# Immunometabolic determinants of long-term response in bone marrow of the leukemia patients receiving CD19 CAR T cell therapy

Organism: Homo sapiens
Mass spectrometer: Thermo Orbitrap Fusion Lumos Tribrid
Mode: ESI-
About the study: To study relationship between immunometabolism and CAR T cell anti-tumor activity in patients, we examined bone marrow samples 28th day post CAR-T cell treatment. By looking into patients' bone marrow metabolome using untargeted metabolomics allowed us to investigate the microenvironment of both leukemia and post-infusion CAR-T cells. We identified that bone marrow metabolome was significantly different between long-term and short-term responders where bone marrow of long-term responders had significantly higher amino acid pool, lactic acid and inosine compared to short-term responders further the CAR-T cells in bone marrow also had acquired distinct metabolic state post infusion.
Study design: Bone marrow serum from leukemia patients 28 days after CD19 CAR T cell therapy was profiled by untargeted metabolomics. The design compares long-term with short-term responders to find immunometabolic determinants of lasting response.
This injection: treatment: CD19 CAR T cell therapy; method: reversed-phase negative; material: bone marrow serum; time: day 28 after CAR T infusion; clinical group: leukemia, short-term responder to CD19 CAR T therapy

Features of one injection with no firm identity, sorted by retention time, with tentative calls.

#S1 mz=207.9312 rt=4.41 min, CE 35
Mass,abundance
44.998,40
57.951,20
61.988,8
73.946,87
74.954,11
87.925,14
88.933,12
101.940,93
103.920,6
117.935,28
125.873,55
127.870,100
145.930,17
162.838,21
Likely inorganic or metal-containing ion.

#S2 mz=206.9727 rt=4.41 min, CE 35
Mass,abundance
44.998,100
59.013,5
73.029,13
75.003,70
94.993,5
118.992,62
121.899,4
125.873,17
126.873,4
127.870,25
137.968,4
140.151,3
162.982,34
Mass differences fit CO2 to 162.982.

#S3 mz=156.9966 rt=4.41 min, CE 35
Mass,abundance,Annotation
43.018,16,C2H3O-
44.998,12,CHO2-
53.996,3,
74.063,3,
79.957,100,
88.988,4,
89.024,55,
93.034,51,C6H5O- (loss of O2S)
106.037,3,
112.864,3,
116.948,5,
156.996,41,C6H5O3S- precursor
[M-H]- of C6H6O3S, probably Benzenesulfonic acid, O=S(=O)(O)c1ccccc1.
Candidates for C6H6O3S [M-H]-, with the chance of each: Benzenesulfonic acid, O=S(=O)(O)c1ccccc1: 0.85; something else: 0.15

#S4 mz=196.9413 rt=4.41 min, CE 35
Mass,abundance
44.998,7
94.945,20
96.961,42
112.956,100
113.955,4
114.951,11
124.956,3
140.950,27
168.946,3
Likely inorganic or metal-containing ion.

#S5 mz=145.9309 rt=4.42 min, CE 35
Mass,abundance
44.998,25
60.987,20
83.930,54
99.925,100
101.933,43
Likely inorganic or metal-containing ion.

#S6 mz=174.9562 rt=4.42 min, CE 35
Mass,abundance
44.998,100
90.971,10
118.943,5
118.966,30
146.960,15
Likely inorganic or metal-containing ion.

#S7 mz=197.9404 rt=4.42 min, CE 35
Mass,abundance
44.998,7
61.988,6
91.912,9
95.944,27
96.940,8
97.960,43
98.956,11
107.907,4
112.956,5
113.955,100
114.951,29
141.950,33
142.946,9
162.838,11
Likely inorganic or metal-containing ion.

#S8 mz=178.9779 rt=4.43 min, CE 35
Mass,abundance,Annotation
44.998,100,CHO2-
47.008,17,
59.013,3,
60.993,6,CHO3-
71.013,4,
88.988,14,
90.998,39,
94.993,5,C3H4NaS- (loss of C3O3)
115.858,3,
134.987,29,C5H4NaOS- (loss of CO2)
Tentatively Benzenesulfonic acid, O=S(=O)(O)c1ccccc1 (C6H6O3S, [M+Na-2H]-). Another ion of the same compound would help confirm this.

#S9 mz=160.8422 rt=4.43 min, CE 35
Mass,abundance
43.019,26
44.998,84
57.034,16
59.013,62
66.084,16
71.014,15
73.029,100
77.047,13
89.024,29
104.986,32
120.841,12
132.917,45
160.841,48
No annotation. The spectrum may be mixed.

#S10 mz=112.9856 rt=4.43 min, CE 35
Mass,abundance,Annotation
44.998,61,
68.995,100,CF3- (loss of CO2)
[M-H]- of C2HF3O2, probably Trifluoroacetic acid, O=C(O)C(F)(F)F. Likely class: Carboxylic acids and derivatives.
Candidates for C2HF3O2 [M-H]-, with the chance of each: Trifluoroacetic acid, O=C(O)C(F)(F)F: 0.81; something else: 0.19

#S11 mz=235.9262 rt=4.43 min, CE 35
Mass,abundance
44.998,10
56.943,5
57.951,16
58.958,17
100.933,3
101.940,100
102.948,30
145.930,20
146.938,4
Likely inorganic or metal-containing ion.

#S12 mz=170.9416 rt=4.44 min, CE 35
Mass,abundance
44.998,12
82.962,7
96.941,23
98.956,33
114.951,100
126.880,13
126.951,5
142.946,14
Likely inorganic or metal-containing ion.

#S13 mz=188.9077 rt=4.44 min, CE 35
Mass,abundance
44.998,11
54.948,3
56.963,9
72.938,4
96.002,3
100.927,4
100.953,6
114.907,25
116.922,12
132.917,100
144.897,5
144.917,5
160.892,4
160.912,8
Likely inorganic or metal-containing ion.

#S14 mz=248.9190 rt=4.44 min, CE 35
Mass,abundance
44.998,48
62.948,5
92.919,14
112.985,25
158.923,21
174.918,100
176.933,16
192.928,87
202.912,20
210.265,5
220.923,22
Likely inorganic or metal-containing ion.

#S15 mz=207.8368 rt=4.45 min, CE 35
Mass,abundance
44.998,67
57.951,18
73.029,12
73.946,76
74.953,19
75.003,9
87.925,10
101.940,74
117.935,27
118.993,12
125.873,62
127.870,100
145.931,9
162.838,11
Likely inorganic or metal-containing ion. The spectrum may be mixed.
